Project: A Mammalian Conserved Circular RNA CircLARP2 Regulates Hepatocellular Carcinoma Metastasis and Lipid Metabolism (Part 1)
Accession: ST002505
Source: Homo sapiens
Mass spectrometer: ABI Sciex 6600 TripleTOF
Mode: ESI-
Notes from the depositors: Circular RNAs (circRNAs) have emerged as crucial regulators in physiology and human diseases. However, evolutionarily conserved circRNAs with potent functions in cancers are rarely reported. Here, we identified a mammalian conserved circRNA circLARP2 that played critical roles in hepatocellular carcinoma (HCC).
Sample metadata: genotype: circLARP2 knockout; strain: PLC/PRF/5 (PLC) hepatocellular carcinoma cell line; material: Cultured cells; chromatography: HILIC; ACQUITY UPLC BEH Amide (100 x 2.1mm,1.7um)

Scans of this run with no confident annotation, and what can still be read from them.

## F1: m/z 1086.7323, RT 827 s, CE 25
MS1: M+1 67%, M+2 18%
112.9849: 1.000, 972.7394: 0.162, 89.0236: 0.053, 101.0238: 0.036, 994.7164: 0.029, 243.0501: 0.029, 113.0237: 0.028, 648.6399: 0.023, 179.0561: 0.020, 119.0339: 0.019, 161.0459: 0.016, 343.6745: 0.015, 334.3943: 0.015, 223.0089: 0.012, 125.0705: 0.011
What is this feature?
Composition C56H105NNaO17-; not identified further. This ion alone may not settle the call.

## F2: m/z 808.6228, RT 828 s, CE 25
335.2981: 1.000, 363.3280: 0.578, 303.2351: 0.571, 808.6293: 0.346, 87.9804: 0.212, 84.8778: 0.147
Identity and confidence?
Best ion formula, uncertain: C47H87NO7P-. This scan alone may not settle the call.

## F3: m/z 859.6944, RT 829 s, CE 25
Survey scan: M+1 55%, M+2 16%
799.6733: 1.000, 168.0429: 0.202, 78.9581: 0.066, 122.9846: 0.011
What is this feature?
Mass differences fit C2H4O2 to 799.6733. Ion C48H96N2O8P-, likely [M+HCOO]- of C47H95N2O6P; structure open.

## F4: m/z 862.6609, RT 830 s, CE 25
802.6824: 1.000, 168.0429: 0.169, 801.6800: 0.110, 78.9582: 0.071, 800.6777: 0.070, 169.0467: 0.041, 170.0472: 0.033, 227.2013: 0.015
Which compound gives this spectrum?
Best ion formula, uncertain: C47H93NO10P-. The spectrum may be mixed.

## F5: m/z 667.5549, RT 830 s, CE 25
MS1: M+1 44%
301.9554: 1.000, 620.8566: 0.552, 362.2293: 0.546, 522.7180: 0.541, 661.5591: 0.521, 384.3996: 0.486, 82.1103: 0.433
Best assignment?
Reads as inorganic or metal-containing ion.

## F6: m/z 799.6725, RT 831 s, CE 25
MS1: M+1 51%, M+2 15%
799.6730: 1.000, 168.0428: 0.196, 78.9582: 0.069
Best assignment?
Ion C46H92N2O6P-, likely [M-H]- of C46H93N2O6P; structure open.

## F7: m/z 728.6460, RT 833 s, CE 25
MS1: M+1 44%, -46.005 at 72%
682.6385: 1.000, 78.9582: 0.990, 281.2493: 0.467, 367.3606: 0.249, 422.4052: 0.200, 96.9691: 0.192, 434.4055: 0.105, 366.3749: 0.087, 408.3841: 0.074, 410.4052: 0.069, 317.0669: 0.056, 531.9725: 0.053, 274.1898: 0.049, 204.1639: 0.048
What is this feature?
Mass differences fit CH2O2 to 682.6385. Best ion formula, uncertain: C43H86NO7-. This ion alone may not settle the call.

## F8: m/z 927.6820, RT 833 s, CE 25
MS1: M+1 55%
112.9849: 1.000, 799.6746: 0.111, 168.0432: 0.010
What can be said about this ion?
Composition C49H97N2NaO10P-; not identified further. This ion alone may not settle the call.

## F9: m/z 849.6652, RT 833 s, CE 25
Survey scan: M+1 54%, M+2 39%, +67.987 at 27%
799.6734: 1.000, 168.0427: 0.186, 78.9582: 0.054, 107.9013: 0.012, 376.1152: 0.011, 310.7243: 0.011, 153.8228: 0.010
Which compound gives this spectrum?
Best ion formula, uncertain: C47H95ClN2O6P-.

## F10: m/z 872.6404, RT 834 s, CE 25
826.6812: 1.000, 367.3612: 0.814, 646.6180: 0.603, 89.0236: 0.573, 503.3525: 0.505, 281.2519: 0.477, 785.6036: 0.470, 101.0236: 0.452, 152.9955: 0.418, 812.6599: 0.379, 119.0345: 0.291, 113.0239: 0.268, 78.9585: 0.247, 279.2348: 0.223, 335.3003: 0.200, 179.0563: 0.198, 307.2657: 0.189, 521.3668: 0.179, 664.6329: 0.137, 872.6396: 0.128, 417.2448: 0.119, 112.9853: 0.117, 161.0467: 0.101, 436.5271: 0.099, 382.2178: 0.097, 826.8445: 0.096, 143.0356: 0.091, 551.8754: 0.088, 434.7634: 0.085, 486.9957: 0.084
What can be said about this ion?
Fragments: 646.6180 C42H80NO3-, 503.3525 C27H52O6P-, 152.9955 C3H6O5P-, 119.0345 C4H7O4-, 113.0239 C5H5O3-, 78.9585 O3P-. Best ion formula, uncertain: C48H91NO10P-. The spectrum may be mixed.

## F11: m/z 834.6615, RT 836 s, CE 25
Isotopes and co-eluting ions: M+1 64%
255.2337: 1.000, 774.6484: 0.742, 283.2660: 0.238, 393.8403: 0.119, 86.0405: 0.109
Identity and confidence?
A weak lead: PE O-40:0, C45H92NO7P, [M+HCOO]-.

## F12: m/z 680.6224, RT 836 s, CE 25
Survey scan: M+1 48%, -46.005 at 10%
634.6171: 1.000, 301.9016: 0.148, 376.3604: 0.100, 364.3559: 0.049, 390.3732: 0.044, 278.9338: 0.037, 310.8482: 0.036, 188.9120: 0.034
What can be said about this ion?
Mass differences fit CH2O2 to 634.6171. Composition C42H82NO5-; not identified further. This scan alone may not settle the call.

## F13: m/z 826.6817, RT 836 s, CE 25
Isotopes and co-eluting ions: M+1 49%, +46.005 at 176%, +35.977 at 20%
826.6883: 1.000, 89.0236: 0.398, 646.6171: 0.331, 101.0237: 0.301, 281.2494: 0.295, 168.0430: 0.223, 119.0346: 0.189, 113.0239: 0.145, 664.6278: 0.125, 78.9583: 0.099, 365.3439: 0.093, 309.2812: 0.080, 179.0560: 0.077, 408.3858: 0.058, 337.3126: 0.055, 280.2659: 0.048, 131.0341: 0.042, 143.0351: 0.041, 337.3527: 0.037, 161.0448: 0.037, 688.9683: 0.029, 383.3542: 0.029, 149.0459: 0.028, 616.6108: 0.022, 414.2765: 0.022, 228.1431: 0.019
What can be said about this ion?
Mass differences fit C6H10O5 to 664.6278, C6H12O6 to 646.6171. No formula scored well. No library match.

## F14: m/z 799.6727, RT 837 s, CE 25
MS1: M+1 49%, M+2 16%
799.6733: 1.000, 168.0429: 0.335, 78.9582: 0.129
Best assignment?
Ion C46H92N2O6P-, likely [M-H]- of C46H93N2O6P; structure open.

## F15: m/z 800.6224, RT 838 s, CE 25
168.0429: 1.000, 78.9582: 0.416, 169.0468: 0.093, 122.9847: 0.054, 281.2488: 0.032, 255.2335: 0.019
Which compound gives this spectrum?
Composition C45H87NO8P-; not identified further. Class: Glycerophospholipids. This scan alone may not settle the call. The spectrum may be mixed.

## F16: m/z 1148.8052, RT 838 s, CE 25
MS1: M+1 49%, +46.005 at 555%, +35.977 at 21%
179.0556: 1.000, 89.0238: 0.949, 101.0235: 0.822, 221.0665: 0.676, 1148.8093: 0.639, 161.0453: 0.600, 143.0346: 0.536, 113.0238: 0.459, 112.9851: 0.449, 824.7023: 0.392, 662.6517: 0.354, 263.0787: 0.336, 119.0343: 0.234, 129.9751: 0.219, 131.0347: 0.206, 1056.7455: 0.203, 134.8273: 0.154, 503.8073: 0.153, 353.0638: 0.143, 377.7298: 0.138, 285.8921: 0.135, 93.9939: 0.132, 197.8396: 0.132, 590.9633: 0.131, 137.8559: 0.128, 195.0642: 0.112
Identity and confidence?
Ion C61H114NO18-, likely [M-H]- of C61H115NO18; structure open. This ion alone may not settle the call.
